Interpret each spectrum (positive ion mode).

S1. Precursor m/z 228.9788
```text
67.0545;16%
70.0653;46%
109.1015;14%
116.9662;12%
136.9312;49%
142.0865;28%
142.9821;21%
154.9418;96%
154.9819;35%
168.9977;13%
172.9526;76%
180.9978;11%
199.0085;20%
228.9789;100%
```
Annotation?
No confident match or formula. RT = 42 s

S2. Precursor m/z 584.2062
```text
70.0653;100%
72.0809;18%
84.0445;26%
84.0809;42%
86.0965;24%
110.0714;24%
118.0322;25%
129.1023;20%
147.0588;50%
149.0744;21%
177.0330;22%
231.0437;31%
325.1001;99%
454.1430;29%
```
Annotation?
Best ion formula, uncertain: C21H38N5O10S2+. RT = 140 s.
Possible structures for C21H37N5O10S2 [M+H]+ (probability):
- CC(C)(CO)C(O)C(=O)NCCC(=O)NCCSSCC(NC(=O)CCC(N)C(=O)O)C(=O)NCC(=O)O (in silico) 16%
- none of these 84%
Assigned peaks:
- m/z 70.0653 C4H8N+
- m/z 72.0809 C4H10N+
- m/z 84.0445 C4H6NO+
- m/z 84.0809 C5H10N+
- m/z 86.0965 C5H12N+
- m/z 110.0714 C5H8N3+
- m/z 118.0322 C4H8NOS+
- m/z 129.1023 C6H13N2O+
- m/z 147.0588 C5H11N2OS+
- m/z 149.0744 C5H13N2OS+
- m/z 454.1430 C15H28N5O7S2+

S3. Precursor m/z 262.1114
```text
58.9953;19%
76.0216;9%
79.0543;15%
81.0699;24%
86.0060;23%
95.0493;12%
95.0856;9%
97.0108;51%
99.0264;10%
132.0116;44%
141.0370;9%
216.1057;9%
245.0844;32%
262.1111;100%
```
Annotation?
C11H20NO4S+; most likely C11H19NO4S as [M+H]+. No structure assigned. Class: Carboxylic acids and derivatives. RT = 145 s.
Possible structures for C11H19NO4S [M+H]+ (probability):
- COC(=O)CCCCCC1NC(C(=O)O)CS1 (in silico) 19%
- none of these 81%
Assigned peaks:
- m/z 58.9953 C2H3S+
- m/z 76.0216 C2H6NS+
- m/z 79.0543 C6H7+
- m/z 81.0699 C6H9+
- m/z 86.0060 C3H4NS+
- m/z 95.0493 C6H7O+
- m/z 95.0856 C7H11+
- m/z 97.0108 C5H5S+
- m/z 99.0264 C5H7S+
- m/z 132.0116 C4H6NO2S+
- m/z 141.0370 C7H9OS+
- m/z 216.1057 C10H18NO2S+ (loss of CH2O2)
- m/z 245.0844 C11H17O4S+ (loss of NH3)
- m/z 262.1111 C11H20NO4S+ precursor

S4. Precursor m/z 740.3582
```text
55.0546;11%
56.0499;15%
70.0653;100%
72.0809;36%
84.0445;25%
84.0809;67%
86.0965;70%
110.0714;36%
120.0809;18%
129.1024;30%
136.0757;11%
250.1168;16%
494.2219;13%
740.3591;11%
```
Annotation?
Best ion formula, uncertain: C34H51N7NaO10+. Another ion of the same compound would help confirm this. RT = 154 s.
Assigned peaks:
- m/z 55.0546 C4H7+
- m/z 56.0499 C3H6N+
- m/z 70.0653 C4H8N+
- m/z 72.0809 C4H10N+
- m/z 84.0445 C4H6NO+
- m/z 84.0809 C5H10N+
- m/z 86.0965 C5H12N+
- m/z 110.0714 C5H8N3+
- m/z 120.0809 C8H10N+
- m/z 129.1024 C6H13N2O+
- m/z 136.0757 C8H10NO+
- m/z 250.1168 C10H17N3NaO3+
- m/z 740.3591 C34H51N7NaO10+ precursor

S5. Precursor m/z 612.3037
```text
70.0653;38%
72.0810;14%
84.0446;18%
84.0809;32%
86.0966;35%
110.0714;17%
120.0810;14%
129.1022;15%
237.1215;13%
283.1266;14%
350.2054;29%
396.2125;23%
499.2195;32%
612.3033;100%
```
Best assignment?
Low-mass fragments fit 129.1022 C6H13N2O+, 120.0810 C8H10N+, 110.0714 C5H8N3+, 86.0966 C5H12N+, 84.0809 C5H10N+, 84.0446 C4H6NO+, 72.0810 C4H10N+, 70.0653 C4H8N+. RT = 161 s

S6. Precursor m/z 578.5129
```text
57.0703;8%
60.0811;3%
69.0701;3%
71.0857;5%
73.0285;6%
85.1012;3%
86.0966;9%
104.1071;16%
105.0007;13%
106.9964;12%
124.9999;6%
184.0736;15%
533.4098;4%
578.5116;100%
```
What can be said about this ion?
Low-mass fragments fit 104.1071 C5H14NO+, 86.0966 C5H12N+, 85.1012 C6H13+, 73.0285 C3H5O2+, 71.0857 C5H11+, 69.0701 C5H9+, 60.0811 C3H10N+, 57.0703 C4H9+. RT = 230 s

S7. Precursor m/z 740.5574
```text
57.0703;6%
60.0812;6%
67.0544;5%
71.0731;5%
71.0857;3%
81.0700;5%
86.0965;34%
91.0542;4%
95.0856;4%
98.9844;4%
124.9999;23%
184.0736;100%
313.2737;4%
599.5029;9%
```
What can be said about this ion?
Probably PC O-34:4, C42H78NO7P, as [M+H]+. RT = 264 s.
Assigned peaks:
- m/z 57.0703 C4H9+
- m/z 60.0812 C3H10N+
- m/z 67.0544 C5H7+
- m/z 81.0700 C6H9+
- m/z 86.0965 C5H12N+
- m/z 91.0542 C7H7+
- m/z 95.0856 C7H11+
- m/z 124.9999 C2H6O4P+
- m/z 184.0736 C5H15NO4P+
- m/z 313.2737 C19H37O3+
- m/z 599.5029 C39H67O4+

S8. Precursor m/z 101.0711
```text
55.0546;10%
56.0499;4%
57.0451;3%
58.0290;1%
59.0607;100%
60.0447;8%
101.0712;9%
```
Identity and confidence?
C4H9N2O+; most likely C4H8N2O as [M+H]+. No structure assigned. RT = 342 s.
Assigned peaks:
- m/z 59.0607 C2H7N2+ (loss of C2H2O)
- m/z 60.0447 C2H6NO+ (loss of C2H3N)
- m/z 101.0712 C4H9N2O+ precursor

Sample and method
Organism: Mus musculus
Instrument: Q Exactive
Material: large intestine tissue
Setting: 2.5 cm from anus
Time: 12 days post infection
Treatment: uninfected control
Health: healthy
Method: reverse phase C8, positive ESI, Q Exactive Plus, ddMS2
Project: Mice GIMap Large-Intestine Positive
Accession: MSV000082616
